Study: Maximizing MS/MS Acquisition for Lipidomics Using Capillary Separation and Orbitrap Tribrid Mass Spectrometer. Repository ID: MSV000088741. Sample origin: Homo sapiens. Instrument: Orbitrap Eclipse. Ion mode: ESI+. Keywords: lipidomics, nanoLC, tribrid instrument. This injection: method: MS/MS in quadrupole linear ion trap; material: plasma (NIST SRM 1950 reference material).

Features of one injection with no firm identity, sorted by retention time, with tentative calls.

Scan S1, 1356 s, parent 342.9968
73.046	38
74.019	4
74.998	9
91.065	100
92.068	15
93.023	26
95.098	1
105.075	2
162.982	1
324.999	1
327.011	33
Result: Likely siloxane background ion. A better scan would help confirm this. Confidence 0.93.

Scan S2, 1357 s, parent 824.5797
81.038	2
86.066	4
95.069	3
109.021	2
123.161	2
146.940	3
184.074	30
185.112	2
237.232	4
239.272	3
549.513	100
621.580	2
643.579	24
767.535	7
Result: Probably PC 38:5;O, C46H82NO9P, as [M+H]+. Confidence 0.74.

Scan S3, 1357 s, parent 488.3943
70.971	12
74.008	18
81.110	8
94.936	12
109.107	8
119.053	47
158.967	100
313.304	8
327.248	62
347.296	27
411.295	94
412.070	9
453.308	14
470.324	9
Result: Ion formula probably C27H54NO6+. Much of the strong signal is not assigned to this ion.

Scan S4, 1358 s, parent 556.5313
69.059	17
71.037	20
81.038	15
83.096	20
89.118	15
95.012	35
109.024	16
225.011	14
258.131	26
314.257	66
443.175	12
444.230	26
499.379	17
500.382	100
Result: Formula: undetermined. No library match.

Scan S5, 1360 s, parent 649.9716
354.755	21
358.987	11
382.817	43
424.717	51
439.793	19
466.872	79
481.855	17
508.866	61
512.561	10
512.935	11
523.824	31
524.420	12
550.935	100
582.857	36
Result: Likely inorganic or metal-containing ion. Confidence 0.65.

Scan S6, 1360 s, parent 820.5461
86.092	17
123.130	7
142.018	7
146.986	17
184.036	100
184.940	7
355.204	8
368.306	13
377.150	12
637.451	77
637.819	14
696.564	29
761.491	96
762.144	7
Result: Tentatively the lipid PC 36:4;O (C44H80NO9P, [M+Na]+).

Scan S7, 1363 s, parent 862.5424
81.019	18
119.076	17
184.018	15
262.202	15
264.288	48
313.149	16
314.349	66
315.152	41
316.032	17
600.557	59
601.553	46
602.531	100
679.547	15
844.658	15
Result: Formula: undetermined. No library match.

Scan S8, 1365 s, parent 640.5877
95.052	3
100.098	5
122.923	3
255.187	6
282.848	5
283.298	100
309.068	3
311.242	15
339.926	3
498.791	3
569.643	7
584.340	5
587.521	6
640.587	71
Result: Ion formula probably C39H78NO5+. Confidence 0.85.

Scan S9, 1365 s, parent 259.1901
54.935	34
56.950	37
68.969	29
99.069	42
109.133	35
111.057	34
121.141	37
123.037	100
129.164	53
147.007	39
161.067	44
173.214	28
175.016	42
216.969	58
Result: Formula: undetermined. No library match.

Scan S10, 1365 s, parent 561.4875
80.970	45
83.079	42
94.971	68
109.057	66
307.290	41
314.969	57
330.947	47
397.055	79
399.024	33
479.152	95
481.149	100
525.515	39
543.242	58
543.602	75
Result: Formula: undetermined. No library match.

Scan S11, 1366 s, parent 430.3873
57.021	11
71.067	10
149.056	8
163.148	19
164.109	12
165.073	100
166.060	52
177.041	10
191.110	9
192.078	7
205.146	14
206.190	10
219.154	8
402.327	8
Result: Formula: undetermined. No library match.

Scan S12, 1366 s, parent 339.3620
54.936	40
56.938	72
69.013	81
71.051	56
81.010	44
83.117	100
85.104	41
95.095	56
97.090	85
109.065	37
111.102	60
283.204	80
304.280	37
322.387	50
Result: Formula: undetermined. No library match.

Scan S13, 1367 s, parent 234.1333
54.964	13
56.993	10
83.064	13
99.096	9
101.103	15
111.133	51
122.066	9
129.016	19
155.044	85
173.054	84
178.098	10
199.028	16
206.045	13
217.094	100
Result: Ion formula probably C10H20NO5+. Much of the strong signal is not assigned to this ion.

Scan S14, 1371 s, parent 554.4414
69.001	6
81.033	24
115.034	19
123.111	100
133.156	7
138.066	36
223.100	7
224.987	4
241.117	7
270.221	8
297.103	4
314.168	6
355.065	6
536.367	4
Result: Formula: undetermined. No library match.

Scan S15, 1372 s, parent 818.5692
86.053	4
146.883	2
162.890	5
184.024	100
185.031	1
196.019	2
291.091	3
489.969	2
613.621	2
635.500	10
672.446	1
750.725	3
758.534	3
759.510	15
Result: Ion C47H81NO8P+, likely [M+H]+ of C47H80NO8P; structure open. A better scan would help confirm this. Confidence 0.82.
